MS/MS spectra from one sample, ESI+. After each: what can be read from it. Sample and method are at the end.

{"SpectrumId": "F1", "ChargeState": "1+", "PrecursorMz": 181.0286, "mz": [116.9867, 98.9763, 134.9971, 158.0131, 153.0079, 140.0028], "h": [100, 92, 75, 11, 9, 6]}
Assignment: Reads as calcium adduct ion (CaC6H9N2O2+). Retention 9.3 min.

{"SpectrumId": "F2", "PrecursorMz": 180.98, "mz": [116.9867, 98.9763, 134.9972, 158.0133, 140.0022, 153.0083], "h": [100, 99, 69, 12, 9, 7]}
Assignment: Reads as calcium adduct ion (CaC4H3N3O3+). Retention 9.3 min.

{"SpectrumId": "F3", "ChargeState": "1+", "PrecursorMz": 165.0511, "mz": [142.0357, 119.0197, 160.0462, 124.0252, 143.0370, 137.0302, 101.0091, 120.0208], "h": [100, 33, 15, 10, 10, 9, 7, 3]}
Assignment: Reads as magnesium adduct ion (MgC6H9N2O2+). Retention 9.3 min.

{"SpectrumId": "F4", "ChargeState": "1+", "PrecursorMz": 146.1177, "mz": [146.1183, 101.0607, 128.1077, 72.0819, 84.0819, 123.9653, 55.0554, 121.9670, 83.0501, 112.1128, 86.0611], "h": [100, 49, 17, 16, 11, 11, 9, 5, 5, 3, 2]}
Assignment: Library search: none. No formula scored well. Low-mass fragments fit 128.1077 C7H14NO+, 112.1128 C7H14N+, 101.0607 C5H9O2+, 84.0819 C5H10N+. Possible markers: 84.0819 (lysine or pipecolate immonium). Retention 9.4 min.

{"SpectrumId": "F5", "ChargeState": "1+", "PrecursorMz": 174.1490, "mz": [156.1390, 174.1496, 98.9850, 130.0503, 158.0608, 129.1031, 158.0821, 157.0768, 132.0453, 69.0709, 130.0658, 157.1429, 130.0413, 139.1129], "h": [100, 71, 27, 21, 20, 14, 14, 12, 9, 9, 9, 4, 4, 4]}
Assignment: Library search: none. No formula scored well. Low-mass fragments fit 156.1390 C9H18NO+, 129.1031 C6H13N2O+. Retention 9.4 min.

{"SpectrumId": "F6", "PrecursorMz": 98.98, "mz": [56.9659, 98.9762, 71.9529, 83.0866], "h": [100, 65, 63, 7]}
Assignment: Reads as inorganic or metal-containing ion. Retention 9.4 min.

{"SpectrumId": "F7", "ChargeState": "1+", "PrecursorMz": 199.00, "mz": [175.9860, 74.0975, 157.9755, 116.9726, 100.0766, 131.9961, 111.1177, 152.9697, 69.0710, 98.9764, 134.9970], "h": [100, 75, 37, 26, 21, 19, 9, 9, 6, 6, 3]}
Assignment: Reads as metal adduct ion. Retention 9.4 min.

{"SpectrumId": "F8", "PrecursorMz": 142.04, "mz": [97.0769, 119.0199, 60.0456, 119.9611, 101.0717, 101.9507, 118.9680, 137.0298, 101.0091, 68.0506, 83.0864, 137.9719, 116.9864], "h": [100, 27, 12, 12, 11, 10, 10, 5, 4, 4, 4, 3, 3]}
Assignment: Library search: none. No formula scored well. Retention 9.4 min.

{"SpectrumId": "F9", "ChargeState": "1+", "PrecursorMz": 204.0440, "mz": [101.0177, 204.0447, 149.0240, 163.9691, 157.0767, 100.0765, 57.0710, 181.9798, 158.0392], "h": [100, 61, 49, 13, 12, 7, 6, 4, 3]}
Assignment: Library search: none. No formula scored well. Low-mass fragments fit 157.0767 C10H9N2+, 100.0765 C5H10NO+. Retention 9.4 min.

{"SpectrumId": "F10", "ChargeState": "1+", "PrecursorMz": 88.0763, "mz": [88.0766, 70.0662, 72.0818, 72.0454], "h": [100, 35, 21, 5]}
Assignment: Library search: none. No formula scored well. Low-mass fragments fit 72.0818 C4H10N+, 72.0454 C3H6NO+. Retention 9.5 min.

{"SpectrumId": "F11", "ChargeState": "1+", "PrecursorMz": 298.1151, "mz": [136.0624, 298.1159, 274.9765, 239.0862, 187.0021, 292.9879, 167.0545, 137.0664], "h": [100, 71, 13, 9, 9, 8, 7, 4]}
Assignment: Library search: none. No formula scored well. Low-mass fragments fit 136.0624 C5H6N5+. Possible markers: 136.0624 (protonated adenine). Retention 9.5 min.

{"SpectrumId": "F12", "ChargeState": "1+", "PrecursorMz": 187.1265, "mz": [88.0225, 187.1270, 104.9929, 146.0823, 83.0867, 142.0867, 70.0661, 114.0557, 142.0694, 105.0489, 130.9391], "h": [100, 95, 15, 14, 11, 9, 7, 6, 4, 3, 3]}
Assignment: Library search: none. No formula scored well. Low-mass fragments fit 70.0661 C4H8N+. Retention 9.5 min.

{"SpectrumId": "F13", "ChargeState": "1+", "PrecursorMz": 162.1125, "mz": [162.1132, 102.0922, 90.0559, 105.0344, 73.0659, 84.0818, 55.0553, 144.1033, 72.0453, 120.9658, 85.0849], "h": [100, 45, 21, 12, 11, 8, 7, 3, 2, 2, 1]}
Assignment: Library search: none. No formula scored well. Low-mass fragments fit 144.1033 C7H14NO2+, 102.0922 C5H12NO+, 90.0559 C3H8NO2+, 84.0818 C5H10N+, 72.0453 C3H6NO+. Possible markers: 84.0818 (lysine or pipecolate immonium). Retention 9.5 min.

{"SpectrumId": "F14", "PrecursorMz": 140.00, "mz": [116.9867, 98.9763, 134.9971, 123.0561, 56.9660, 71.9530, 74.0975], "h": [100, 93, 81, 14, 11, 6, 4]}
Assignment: Reads as inorganic or metal-containing ion. Retention 9.6 min.

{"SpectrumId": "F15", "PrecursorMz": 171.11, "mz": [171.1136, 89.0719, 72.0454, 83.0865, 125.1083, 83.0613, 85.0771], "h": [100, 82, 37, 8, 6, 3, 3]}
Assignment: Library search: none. No formula scored well. Low-mass fragments fit 89.0719 C3H9N2O+. Retention 9.6 min.

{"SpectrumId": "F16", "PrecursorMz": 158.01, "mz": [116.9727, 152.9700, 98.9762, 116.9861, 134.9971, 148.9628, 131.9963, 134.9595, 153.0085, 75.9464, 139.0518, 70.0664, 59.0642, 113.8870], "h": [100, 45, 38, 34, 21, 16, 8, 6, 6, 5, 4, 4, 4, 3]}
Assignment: Reads as inorganic or metal-containing ion. Retention 9.6 min.

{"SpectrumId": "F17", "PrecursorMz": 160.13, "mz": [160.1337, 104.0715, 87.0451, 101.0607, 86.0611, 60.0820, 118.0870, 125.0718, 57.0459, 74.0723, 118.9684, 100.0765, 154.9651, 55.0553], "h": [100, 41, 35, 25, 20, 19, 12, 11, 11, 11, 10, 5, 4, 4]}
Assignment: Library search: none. No formula scored well. Retention 9.6 min.

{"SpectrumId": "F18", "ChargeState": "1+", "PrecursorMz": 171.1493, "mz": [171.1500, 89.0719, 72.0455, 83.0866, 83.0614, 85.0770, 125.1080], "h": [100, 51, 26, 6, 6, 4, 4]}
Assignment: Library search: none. No formula scored well. Low-mass fragments fit 125.1080 C7H13N2+, 89.0719 C3H9N2O+, 85.0770 C4H9N2+, 83.0866 C6H11+, 83.0614 C4H7N2+. Retention 9.7 min.

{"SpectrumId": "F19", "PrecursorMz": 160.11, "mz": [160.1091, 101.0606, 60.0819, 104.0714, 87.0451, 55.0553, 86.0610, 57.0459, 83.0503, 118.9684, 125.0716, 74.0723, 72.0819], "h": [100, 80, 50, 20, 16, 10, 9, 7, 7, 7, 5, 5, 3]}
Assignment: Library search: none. No formula scored well. Low-mass fragments fit 104.0714 C4H10NO2+, 101.0606 C5H9O2+, 87.0451 C4H7O2+, 86.0610 C4H8NO+. Retention 9.7 min.

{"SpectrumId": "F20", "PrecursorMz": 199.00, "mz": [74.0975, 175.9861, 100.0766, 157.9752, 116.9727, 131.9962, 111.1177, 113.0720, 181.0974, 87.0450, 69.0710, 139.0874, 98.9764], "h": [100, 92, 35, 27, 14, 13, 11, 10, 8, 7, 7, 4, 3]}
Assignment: Reads as metal adduct ion. Retention 9.8 min.

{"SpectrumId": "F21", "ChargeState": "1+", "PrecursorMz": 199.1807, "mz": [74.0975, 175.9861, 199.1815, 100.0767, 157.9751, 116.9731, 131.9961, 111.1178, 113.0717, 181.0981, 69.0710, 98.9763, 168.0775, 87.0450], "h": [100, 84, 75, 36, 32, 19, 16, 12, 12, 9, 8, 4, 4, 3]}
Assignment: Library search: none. No formula scored well. Low-mass fragments fit 113.0717 C5H9N2O+, 111.1178 C8H15+, 100.0767 C5H10NO+. Retention 9.8 min.

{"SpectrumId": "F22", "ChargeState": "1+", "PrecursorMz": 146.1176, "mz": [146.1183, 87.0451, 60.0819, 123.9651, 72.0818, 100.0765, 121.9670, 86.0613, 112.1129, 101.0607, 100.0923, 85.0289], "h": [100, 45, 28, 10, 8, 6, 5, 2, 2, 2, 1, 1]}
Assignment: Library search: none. No formula scored well. Low-mass fragments fit 100.0765 C5H10NO+, 87.0451 C4H7O2+. Retention 9.8 min.

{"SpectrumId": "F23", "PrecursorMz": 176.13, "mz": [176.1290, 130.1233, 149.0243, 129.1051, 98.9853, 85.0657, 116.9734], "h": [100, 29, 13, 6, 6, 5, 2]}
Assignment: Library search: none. No formula scored well. Low-mass fragments fit 130.1233 C7H16NO+, 85.0657 C5H9O+. Retention 9.8 min.

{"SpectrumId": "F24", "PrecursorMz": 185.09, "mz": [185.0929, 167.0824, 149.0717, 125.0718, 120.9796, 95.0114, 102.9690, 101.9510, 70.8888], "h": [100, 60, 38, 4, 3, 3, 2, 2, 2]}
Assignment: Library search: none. No formula scored well. Retention 9.9 min.

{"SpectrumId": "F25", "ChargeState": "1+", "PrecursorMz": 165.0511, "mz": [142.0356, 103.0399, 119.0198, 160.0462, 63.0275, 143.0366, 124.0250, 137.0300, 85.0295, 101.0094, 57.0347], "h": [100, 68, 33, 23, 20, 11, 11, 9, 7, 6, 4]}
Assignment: Reads as magnesium adduct ion (MgC6H9N2O2+). Retention 9.9 min.

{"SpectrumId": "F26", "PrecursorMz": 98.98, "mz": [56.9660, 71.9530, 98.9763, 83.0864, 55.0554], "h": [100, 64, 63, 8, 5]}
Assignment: Reads as inorganic or metal-containing ion. Retention 9.9 min.

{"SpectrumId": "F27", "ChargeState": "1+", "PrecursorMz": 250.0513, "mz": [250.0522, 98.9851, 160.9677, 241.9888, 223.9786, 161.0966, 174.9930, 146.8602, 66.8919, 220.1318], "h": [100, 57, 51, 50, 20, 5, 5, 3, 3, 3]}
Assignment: Reads as inorganic or metal-containing ion. Retention 9.9 min.

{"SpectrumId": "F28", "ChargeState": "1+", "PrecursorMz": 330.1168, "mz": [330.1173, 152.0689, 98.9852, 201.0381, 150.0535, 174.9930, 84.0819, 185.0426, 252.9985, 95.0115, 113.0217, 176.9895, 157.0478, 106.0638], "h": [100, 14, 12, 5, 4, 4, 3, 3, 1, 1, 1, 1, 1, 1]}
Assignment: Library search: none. No formula scored well. Retention 10.0 min.

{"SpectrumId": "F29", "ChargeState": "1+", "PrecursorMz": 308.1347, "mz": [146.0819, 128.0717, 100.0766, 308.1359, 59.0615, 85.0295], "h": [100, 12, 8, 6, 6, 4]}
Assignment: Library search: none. No formula scored well. Low-mass fragments fit 146.0819 C6H12NO3+, 128.0717 C6H10NO2+, 100.0766 C5H10NO+. Retention 10.0 min.

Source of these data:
Organism or sample type: Burkholderia_sp
Mass spectrometer: Q Exactive
Preparation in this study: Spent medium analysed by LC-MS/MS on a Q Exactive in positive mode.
Sample metadata: material: spent medium; treatment: bacterial isolate incubation in plant exudates; method: Q Exactive, positive mode, LC-MS/MS; strain: URHA0054
Dataset: Avena isolates exudates uptake
